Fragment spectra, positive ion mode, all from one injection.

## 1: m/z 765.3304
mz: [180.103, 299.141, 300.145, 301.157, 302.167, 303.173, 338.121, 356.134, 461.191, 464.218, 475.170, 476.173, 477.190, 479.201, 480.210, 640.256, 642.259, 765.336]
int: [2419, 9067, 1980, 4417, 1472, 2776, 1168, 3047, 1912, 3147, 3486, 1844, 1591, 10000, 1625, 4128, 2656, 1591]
Ion formula probably C39H49N4O12+. This scan alone may not settle the call. Estimated probability 0.68. RT = 3.5 min.
Peaks:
302.167 C20H20N3+
303.173 C22H23O+
356.134 C16H22NO8+
640.256 C37H38NO9+ (loss of C2H11N3O3)
642.259 C32H40N3O11+ (loss of C7H9NO)
765.336 precursor

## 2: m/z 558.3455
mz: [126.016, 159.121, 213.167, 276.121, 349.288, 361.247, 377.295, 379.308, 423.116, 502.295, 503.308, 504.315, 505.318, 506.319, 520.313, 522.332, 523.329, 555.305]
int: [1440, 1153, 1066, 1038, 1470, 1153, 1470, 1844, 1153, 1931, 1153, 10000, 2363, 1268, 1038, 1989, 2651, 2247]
Ion formula probably C29H52NO7S+. Estimated probability 0.56. RT = 3.5 min.
Structure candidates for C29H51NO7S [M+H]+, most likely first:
CC(CCCC(C)C1CCC2C3C(O)CC4CC(O)CCC4(C)C3CC(O)C12C)C(=O)NCCS(=O)(=O)O, p=23%
not listed, p=77%
Peaks:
159.121 C9H19S+
213.167 C13H25S+
276.121 C15H18NO4+
504.315 C29H46NO4S+ (loss of 3 H2O)

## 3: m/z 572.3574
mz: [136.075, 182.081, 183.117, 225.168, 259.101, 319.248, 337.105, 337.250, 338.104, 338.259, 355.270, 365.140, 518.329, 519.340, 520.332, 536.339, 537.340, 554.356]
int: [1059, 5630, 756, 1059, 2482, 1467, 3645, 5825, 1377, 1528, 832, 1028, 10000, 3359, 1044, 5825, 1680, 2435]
Ion formula probably C33H50NO7+. Class: Steroids and steroid derivatives. Estimated probability 0.80. RT = 3.5 min.
Peaks:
136.075 C8H10NO+
182.081 C9H12NO3+
183.117 C14H15+
319.248 C17H35O5+
337.250 C24H33O+
518.329 C33H44NO4+ (loss of 3 H2O)
536.339 C33H46NO5+ (loss of 2 H2O)

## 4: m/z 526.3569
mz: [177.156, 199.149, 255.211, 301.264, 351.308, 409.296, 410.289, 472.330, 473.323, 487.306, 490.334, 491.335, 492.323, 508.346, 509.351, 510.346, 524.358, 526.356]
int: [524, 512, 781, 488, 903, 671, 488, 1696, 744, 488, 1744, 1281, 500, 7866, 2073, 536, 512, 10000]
Mass differences fit H2O to 508.346, 2 H2O to 490.334. RT = 3.6 min

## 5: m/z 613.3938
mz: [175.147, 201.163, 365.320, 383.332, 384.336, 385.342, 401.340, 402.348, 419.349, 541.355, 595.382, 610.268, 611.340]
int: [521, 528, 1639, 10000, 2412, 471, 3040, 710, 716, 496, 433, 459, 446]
Tentatively cholestane-3,7,12,25-tetrol-3-glucuronide, CC(CCCC(C)(C)O)C1CCC2C3C(O)CC4CC(OC5OC(C(=O)O)C(O)C(O)C5O)CCC4(C)C3CC(O)C12C or a related isomer (C33H56O10, [M+H]+). Class: Steroids and steroid derivatives. Estimated probability 0.51. RT = 3.7 min.
Structure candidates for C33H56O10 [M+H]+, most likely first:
cholestane-3,7,12,25-tetrol-3-glucuronide, CC(CCCC(C)(C)O)C1CCC2C3C(O)CC4CC(OC5OC(C(=O)O)C(O)C(O)C5O)CCC4(C)C3CC(O)C12C, p=20%
not listed, p=80%
Peaks:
175.147 C13H19+
201.163 C15H21+
383.332 C27H43O+
401.340 C27H45O2+
419.349 C27H47O3+ (loss of C6H10O7)
541.355 C33H49O6+ (loss of H8O4)
595.382 C33H55O9+ (loss of H2O)

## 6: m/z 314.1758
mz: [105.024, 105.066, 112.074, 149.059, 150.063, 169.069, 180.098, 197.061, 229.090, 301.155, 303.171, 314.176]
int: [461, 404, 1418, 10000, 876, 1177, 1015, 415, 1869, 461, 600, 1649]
Ion formula probably C19H24NO3+. Estimated probability 0.63. RT = 3.8 min.
Peaks:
149.059 C9H9O2+ (loss of C10H15NO)
314.176 precursor

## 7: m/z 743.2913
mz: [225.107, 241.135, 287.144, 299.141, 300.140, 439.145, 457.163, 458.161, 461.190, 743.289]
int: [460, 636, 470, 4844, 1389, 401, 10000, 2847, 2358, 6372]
Ion formula probably C39H43N4O11+. Another ion of the same compound would help confirm this. Estimated probability 0.78. RT = 3.8 min.
Peaks:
225.107 C7H17N2O6+
743.289 precursor

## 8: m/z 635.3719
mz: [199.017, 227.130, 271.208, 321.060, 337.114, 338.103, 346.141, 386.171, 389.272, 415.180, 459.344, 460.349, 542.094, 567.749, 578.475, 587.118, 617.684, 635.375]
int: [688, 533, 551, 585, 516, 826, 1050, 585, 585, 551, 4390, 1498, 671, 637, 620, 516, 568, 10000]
The ion is C33H56NaO10+. Another ion of the same compound would help confirm this. RT = 3.8 min

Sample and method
Organism or sample type: Homo sapiens
MS platform: maXis
Sample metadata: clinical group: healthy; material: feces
Title: DrugMetabolism
